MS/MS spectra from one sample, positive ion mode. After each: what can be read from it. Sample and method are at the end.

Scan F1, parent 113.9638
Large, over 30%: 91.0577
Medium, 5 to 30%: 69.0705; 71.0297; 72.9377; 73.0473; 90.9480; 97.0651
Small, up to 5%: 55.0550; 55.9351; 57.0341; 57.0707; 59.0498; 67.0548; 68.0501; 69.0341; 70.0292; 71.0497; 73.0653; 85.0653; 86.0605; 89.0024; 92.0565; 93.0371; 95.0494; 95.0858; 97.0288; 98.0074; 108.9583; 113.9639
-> No confident formula. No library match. Retention time: 402 s.

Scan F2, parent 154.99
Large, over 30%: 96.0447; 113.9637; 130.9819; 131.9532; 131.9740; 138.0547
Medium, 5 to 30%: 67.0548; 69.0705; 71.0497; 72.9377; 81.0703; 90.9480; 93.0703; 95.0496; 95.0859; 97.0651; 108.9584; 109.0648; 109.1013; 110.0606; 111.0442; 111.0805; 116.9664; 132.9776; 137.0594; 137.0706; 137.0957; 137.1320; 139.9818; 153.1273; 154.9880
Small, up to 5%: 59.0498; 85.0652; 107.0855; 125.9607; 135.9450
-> Reads as iron adduct ion (FeC4H7N2O+). A better scan would help confirm this. Retention time: 403 s.

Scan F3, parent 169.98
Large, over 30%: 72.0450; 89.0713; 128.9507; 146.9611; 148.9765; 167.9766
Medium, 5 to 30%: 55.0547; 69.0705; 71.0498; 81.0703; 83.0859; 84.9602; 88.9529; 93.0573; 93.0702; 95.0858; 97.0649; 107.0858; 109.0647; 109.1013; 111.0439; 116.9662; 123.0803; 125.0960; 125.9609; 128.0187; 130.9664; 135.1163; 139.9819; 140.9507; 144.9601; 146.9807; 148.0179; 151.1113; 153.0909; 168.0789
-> No confident formula. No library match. Retention time: 403 s.

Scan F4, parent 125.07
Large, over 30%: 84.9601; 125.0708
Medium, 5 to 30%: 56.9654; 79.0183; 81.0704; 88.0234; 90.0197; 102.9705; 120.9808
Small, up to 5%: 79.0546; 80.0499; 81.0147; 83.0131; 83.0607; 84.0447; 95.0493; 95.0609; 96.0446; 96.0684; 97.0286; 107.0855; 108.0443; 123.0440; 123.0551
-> Fragments with one fitting formula: 81.0704 C6H9+, 79.0183 C5H3O+. No confident formula. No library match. Retention time: 404 s.

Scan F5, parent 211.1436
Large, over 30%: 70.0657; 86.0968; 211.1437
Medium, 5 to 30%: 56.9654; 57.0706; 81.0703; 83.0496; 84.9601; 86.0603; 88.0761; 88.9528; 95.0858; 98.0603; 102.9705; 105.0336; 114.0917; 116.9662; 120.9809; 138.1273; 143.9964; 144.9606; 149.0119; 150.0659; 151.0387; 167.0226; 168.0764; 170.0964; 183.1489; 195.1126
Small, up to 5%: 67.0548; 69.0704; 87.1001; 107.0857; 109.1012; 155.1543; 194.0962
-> Fragments with one fitting formula: 155.1543 C9H19N2+, 114.0917 C6H12NO+, 109.1012 C8H13+, 107.0857 C8H11+, 98.0603 C5H8NO+, 95.0858 C7H11+, 88.0761 C4H10NO+, 86.0968 C5H12N+, 86.0603 C4H8NO+, 83.0496 C5H7O+, 81.0703 C6H9+, 70.0657 C4H8N+, 69.0704 C5H9+, 67.0548 C5H7+. Possible markers: 86.0968 (leucine or isoleucine immonium), 70.0657 (proline immonium). No confident formula. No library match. Retention time: 404 s.

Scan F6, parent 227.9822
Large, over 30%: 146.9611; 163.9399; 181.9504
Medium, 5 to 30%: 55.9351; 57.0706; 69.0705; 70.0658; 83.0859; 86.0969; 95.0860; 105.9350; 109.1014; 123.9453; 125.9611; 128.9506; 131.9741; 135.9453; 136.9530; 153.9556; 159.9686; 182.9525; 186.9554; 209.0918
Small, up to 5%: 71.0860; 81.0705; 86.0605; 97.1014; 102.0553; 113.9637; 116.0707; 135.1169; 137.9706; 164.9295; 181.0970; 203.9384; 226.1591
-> Reads as inorganic or metal-containing ion. Retention time: 405 s.

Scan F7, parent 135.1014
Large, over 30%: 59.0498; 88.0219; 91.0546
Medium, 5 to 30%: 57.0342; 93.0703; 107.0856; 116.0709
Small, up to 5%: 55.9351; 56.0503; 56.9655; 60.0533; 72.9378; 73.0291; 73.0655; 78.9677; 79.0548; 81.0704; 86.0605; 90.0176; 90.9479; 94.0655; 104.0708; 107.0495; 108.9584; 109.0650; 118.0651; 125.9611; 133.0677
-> Fragments with one fitting formula: 59.0498 C3H7O+. No confident formula. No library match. Retention time: 405 s.

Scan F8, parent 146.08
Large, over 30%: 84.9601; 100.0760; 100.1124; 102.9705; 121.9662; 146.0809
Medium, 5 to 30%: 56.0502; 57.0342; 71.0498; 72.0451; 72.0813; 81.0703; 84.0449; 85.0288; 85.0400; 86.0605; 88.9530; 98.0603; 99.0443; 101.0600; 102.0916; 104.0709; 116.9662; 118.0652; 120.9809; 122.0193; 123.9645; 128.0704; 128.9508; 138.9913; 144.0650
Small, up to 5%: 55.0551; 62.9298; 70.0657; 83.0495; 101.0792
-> Fragments with one fitting formula: 104.0709 C4H10NO2+, 102.0916 C5H12NO+, 101.0600 C5H9O2+, 100.0760 C5H10NO+, 99.0443 C5H7O2+, 98.0603 C5H8NO+, 86.0605 C4H8NO+, 85.0400 C3H5N2O+, 85.0288 C4H5O2+, 84.0449 C4H6NO+, 83.0495 C5H7O+, 81.0703 C6H9+, 72.0813 C4H10N+, 72.0451 C3H6NO+, 71.0498 C4H7O+, 70.0657 C4H8N+, 57.0342 C3H5O+, 56.0502 C3H6N+. No confident formula. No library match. Retention time: 406 s.

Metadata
Source: Nostoc punctiforme
Acquired on: Q Exactive
Study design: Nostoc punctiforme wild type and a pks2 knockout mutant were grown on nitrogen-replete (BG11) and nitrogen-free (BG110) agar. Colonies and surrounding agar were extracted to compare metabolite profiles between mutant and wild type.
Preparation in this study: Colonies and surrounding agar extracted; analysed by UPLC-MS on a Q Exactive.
Medium: BG110 agar (no nitrogen)
Strain: ATCC 29133 (PCC 73102)
Extract: colony and surrounding agar
Genotype: pks2 knockout
Title: Nostoc punctiforme ATCC 29133
